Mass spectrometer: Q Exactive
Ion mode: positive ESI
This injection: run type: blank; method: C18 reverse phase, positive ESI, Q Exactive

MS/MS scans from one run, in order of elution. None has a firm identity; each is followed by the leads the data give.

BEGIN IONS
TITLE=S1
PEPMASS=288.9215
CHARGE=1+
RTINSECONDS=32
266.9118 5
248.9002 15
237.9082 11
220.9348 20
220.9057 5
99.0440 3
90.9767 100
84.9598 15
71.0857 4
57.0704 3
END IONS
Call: Reads as inorganic or metal-containing ion. Confidence 0.80.

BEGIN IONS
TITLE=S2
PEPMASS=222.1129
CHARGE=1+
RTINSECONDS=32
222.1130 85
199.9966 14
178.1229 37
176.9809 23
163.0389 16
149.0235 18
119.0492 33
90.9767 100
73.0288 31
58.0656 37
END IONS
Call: Peaks explained: 178.1229 C11H16NO+, 119.0492 C8H7O+, 58.0656 C3H8N+. Tentative composition C12H16NO3+. Confidence 0.61.

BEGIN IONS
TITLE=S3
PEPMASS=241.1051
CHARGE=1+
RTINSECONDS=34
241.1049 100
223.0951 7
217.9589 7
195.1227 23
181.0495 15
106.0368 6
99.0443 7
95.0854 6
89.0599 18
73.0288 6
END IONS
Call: Tentative composition C10H18NaO5+. This ion alone may not settle the call. Confidence 0.81.

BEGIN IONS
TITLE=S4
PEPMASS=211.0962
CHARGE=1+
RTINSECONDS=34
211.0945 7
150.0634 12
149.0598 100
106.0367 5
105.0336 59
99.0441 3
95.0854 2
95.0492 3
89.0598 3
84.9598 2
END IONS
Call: Peaks explained: 149.0598 C9H9O2+, 105.0336 C7H5O+. Tentatively 2-(2-Hydroxyethoxy)ethyl benzoate, O=C(OCCOCCO)c1ccccc1 or a related isomer (C11H14O4, [M+H]+). Likely class: Benzene and substituted derivatives. Confidence 0.52.
Structure candidates for C11H14O4 [M+H]+, most likely first: 0.44 2-(2-Hydroxyethoxy)ethyl benzoate, O=C(OCCOCCO)c1ccccc1 | 0.56 other

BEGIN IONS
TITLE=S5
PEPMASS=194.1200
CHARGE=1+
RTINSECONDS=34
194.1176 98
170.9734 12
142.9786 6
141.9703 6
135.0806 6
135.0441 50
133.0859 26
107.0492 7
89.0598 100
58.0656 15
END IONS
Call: Assigned ions: 135.0806 C9H11O+, 135.0441 C8H7O2+, 107.0492 C7H7O+, 58.0656 C3H8N+. C11H16NO2+; most likely C11H15NO2 as [M+H]+. No structure assigned. Confidence 0.87.

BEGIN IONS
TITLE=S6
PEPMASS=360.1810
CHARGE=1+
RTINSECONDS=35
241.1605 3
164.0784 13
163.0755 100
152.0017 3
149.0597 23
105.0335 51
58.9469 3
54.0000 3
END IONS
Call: Fragments: 163.0755 C10H11O2+, 149.0597 C9H9O2+, 105.0335 C7H5O+. [M+NH4]+ of C20H22O5; best candidate, uncertain: Di(propylene glycol) dibenzoate, CC(COCC(C)OC(=O)c1ccccc1)OC(=O)c1ccccc1. Confidence 0.62.
Structure candidates for C20H22O5 [M+NH4]+, most likely first: 0.62 Di(propylene glycol) dibenzoate, CC(COCC(C)OC(=O)c1ccccc1)OC(=O)c1ccccc1 | 0.14 2-(2-benzoyloxypropoxy)propyl benzoate, CC(COC(=O)c1ccccc1)OCC(C)OC(=O)c1ccccc1 | 0.06 2-(1-benzoyloxypropan-2-yloxy)propyl benzoate, CC(COC(=O)c1ccccc1)OC(C)COC(=O)c1ccccc1 | 0.04 3-(3-benzoyloxypropoxy)propyl benzoate, O=C(OCCCOCCCOC(=O)c1ccccc1)c1ccccc1 | 0.14 other

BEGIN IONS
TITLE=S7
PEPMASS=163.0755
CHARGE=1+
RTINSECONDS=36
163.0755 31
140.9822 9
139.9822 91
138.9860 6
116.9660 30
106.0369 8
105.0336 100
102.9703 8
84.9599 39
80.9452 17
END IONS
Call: Composition C10H11O2+; not identified further. May be an in-source fragment. Some main peaks are unassigned, so the spectrum may be mixed.

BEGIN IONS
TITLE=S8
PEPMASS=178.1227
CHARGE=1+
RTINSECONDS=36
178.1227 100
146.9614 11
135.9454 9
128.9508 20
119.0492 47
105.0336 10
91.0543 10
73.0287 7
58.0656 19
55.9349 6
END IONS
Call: Fragments: 119.0492 C8H7O+, 105.0336 C7H5O+, 91.0543 C7H7+, 58.0656 C3H8N+. C11H16NO+; most likely C11H16NO as [M]+. No structure assigned. Confidence 0.83.
Structure candidates for C11H16NO [M]+, most likely first: 0.52 trimethyl(phenacyl)azanium, C[N+](C)(C)CC(=O)c1ccccc1 | 0.48 other

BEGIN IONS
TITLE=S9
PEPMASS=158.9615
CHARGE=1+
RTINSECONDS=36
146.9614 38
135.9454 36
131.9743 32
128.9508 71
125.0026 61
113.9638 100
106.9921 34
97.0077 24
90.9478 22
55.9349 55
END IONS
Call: Reads as inorganic or metal-containing ion. Confidence 0.80.

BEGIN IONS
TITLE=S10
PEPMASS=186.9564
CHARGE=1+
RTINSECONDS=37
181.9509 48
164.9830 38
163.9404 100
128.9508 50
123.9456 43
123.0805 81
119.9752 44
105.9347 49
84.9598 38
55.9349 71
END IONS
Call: Reads as inorganic or metal-containing ion. Confidence 0.80.

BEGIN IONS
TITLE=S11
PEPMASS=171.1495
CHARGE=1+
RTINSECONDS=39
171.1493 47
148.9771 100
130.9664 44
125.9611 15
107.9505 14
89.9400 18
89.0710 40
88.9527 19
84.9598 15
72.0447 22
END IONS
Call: Fragment formulas: 89.0710 C3H9N2O+, 72.0447 C3H6NO+. Tentative composition C9H19N2O+. Some main peaks are unassigned, so the spectrum may be mixed.

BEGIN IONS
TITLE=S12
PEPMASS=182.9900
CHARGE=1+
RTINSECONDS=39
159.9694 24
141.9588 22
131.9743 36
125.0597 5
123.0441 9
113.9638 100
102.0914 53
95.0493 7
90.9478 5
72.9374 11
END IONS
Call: Reads as inorganic or metal-containing ion. A better scan would help confirm this. Confidence 0.78.

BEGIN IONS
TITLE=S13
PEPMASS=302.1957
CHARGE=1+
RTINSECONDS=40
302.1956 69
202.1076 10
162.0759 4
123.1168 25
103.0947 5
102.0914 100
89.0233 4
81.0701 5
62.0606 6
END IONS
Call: Main product ions: 123.1168 C9H15+, 102.0914 C5H12NO+. Tentatively CC1(C)CC(OC(=O)CCC(=O)O)CC(C)(C)N1CCO or a related isomer (C15H27NO5, [M+H]+). Confidence 0.51.
Structure candidates for C15H27NO5 [M+H]+, most likely first: 0.30 CC1(C)CC(O)CC(C)(C)N1CCOC(=O)CCC(=O)O | 0.30 CC1(C)CC(OC(=O)CCC(=O)O)CC(C)(C)N1CCO | 0.40 other

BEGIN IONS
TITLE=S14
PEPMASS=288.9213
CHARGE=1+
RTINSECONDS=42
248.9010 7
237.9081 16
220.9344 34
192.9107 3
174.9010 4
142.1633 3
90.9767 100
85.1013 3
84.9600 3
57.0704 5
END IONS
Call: Reads as inorganic or metal-containing ion. Confidence 0.80.

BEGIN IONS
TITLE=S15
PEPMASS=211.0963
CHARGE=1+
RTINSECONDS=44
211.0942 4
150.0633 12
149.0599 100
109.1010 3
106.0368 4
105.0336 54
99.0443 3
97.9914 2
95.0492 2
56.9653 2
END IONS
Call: Peaks explained: 149.0599 C9H9O2+, 105.0336 C7H5O+. Tentatively 2-(2-Hydroxyethoxy)ethyl benzoate, O=C(OCCOCCO)c1ccccc1 or a related isomer (C11H14O4, [M+H]+). Confidence 0.52.
Structure candidates for C11H14O4 [M+H]+, most likely first: 0.44 2-(2-Hydroxyethoxy)ethyl benzoate, O=C(OCCOCCO)c1ccccc1 | 0.56 other

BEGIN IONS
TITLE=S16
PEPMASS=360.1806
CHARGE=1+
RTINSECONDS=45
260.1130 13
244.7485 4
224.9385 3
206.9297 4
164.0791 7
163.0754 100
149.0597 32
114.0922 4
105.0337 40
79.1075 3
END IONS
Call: Fragment formulas: 163.0754 C10H11O2+, 149.0597 C9H9O2+, 105.0337 C7H5O+. C20H26NO5+; most likely C20H22O5 as [M+NH4]+. No structure assigned. Confidence 0.76.
Structure candidates for C20H22O5 [M+NH4]+, most likely first: 0.17 Di(propylene glycol) dibenzoate, CC(COCC(C)OC(=O)c1ccccc1)OC(=O)c1ccccc1 | 0.12 2-(2-benzoyloxypropoxy)propyl benzoate, CC(COC(=O)c1ccccc1)OCC(C)OC(=O)c1ccccc1 | 0.09 3-(3-benzoyloxypropoxy)propyl benzoate, O=C(OCCCOCCCOC(=O)c1ccccc1)c1ccccc1 | 0.06 2-(1-benzoyloxypropan-2-yloxy)propyl benzoate, CC(COC(=O)c1ccccc1)OC(C)COC(=O)c1ccccc1 | 0.04 1-(1-benzoyloxypropoxy)propyl benzoate, CCC(OC(=O)c1ccccc1)OC(CC)OC(=O)c1ccccc1 | 0.52 other

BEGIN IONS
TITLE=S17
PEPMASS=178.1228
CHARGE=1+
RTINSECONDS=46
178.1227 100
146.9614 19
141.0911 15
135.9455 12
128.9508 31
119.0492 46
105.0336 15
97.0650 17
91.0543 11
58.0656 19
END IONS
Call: Assigned ions: 119.0492 C8H7O+, 105.0336 C7H5O+, 97.0650 C6H9O+, 91.0543 C7H7+, 58.0656 C3H8N+. C11H16NO+; most likely C11H16NO as [M]+. No structure assigned.

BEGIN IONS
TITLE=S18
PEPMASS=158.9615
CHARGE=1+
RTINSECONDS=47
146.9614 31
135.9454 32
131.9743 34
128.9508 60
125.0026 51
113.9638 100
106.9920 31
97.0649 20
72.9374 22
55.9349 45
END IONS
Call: Reads as inorganic or metal-containing ion. Confidence 0.80.

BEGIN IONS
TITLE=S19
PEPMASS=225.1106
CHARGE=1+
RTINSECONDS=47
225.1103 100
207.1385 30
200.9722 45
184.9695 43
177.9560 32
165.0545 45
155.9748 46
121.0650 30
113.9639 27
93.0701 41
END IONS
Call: Tentative composition C10H18NaO4+. A better scan would help confirm this.

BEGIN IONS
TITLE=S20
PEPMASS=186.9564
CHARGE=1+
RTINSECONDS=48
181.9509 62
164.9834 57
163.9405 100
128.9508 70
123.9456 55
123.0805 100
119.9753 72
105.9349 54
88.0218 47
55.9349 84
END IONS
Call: Reads as inorganic or metal-containing ion. Confidence 0.80.

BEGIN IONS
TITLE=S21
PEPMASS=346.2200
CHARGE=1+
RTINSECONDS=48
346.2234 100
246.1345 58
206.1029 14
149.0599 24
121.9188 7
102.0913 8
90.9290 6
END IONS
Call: Tentative composition C17H32NO6+. A better scan would help confirm this. Confidence 0.69.
Structure candidates for C17H31NO6 [M+H]+, most likely first: 0.07 CC1(C)CC(O)CC(C)(C)N1CCOC(=O)CCC(=O)OCCO (in silico) | 0.05 COC(=O)CC(OCCN1C(C)(C)CC(O)CC1(C)C)C(=O)OC | 0.88 other

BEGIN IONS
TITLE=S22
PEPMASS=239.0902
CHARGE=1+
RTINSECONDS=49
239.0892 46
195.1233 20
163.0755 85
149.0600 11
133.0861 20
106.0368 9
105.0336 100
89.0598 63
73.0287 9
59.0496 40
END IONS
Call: Tentative composition C10H16NaO5+. A better scan would help confirm this. Confidence 0.68.

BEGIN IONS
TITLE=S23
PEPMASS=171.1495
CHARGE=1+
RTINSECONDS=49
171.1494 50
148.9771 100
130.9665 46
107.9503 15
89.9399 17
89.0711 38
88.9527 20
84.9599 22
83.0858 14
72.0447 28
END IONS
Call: Peaks explained: 89.0711 C3H9N2O+, 83.0858 C6H11+, 72.0447 C3H6NO+. Tentative composition C9H19N2O+. Some main peaks are unassigned, so the spectrum may be mixed.

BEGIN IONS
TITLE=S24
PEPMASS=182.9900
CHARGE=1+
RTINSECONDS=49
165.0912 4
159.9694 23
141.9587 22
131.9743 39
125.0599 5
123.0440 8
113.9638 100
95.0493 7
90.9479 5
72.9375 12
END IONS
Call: Reads as inorganic or metal-containing ion. A better scan would help confirm this. Confidence 0.78.

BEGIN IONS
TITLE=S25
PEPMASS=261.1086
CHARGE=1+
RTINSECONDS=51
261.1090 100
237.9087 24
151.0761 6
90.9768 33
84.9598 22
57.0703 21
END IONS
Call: Reads as inorganic or metal-containing ion. A better scan would help confirm this. Confidence 0.70.

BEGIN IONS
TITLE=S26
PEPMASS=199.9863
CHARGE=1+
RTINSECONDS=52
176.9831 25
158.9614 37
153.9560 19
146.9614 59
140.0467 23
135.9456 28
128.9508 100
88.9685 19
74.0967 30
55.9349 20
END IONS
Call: Reads as iron adduct ion (FeC5H8N2O3+). Confidence 0.95.

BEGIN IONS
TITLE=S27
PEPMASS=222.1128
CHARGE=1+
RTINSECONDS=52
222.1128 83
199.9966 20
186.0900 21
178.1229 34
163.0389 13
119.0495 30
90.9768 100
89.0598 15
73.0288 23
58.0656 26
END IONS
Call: Main product ions: 178.1229 C11H16NO+, 119.0495 C8H7O+, 58.0656 C3H8N+. Tentative composition C12H16NO3+. Confidence 0.61.

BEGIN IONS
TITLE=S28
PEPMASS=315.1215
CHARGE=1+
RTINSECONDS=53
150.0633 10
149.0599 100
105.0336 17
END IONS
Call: [M+H]+ of C18H18O5, probably Diethylene glycol dibenzoate, O=C(OCCOCCOC(=O)c1ccccc1)c1ccccc1. Confidence 0.84.
Structure candidates for C18H18O5 [M+H]+, most likely first: 0.84 Diethylene glycol dibenzoate, O=C(OCCOCCOC(=O)c1ccccc1)c1ccccc1 | 0.16 other

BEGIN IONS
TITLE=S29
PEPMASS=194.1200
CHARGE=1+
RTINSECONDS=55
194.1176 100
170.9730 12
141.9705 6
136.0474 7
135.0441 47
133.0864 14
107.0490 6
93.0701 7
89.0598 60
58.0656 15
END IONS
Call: Peaks explained: 135.0441 C8H7O2+, 58.0656 C3H8N+. C11H16NO2+; most likely C11H15NO2 as [M+H]+. No structure assigned. Confidence 0.86.

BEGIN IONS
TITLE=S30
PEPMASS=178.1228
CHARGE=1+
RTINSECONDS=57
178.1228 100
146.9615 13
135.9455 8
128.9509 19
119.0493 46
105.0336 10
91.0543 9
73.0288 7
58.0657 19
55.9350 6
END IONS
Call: Fragments: 119.0493 C8H7O+, 105.0336 C7H5O+, 91.0543 C7H7+, 58.0657 C3H8N+. C11H16NO+; most likely C11H16NO as [M]+. No structure assigned. Confidence 0.83.
Structure candidates for C11H16NO [M]+, most likely first: 0.52 trimethyl(phenacyl)azanium, C[N+](C)(C)CC(=O)c1ccccc1 | 0.48 other

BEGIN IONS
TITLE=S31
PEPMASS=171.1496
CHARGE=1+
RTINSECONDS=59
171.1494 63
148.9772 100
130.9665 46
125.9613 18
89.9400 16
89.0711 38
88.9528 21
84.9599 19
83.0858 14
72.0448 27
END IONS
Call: Fragments: 89.0711 C3H9N2O+, 83.0858 C6H11+, 72.0448 C3H6NO+. Tentative composition C9H19N2O+. Some main peaks are unassigned, so the spectrum may be mixed.

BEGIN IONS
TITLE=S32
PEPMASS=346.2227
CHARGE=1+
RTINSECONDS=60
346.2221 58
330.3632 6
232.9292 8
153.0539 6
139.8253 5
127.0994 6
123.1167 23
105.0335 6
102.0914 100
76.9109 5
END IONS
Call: C17H32NO6+; most likely C17H31NO6 as [M+H]+. No structure assigned. Confidence 0.70.

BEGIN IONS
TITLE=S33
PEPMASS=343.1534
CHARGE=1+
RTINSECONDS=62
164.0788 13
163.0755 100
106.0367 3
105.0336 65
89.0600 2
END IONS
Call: Main product ions: 163.0755 C10H11O2+, 105.0336 C7H5O+. [M+H]+ of C20H22O5; best candidate, uncertain: Di(propylene glycol) dibenzoate, CC(COCC(C)OC(=O)c1ccccc1)OC(=O)c1ccccc1. Likely class: Benzene and substituted derivatives. Confidence 0.61.
Structure candidates for C20H22O5 [M+H]+, most likely first: 0.61 Di(propylene glycol) dibenzoate, CC(COCC(C)OC(=O)c1ccccc1)OC(=O)c1ccccc1 | 0.11 2-(2-benzoyloxypropoxy)propyl benzoate, CC(COC(=O)c1ccccc1)OCC(C)OC(=O)c1ccccc1 | 0.10 3-(3-benzoyloxypropoxy)propyl benzoate, O=C(OCCCOCCCOC(=O)c1ccccc1)c1ccccc1 | 0.09 2-(1-benzoyloxypropan-2-yloxy)propyl benzoate, CC(COC(=O)c1ccccc1)OC(C)COC(=O)c1ccccc1 | 0.09 other

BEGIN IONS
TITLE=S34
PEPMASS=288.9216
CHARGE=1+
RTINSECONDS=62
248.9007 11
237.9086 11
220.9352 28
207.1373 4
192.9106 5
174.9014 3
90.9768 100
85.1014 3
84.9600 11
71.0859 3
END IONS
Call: Reads as inorganic or metal-containing ion. Confidence 0.80.
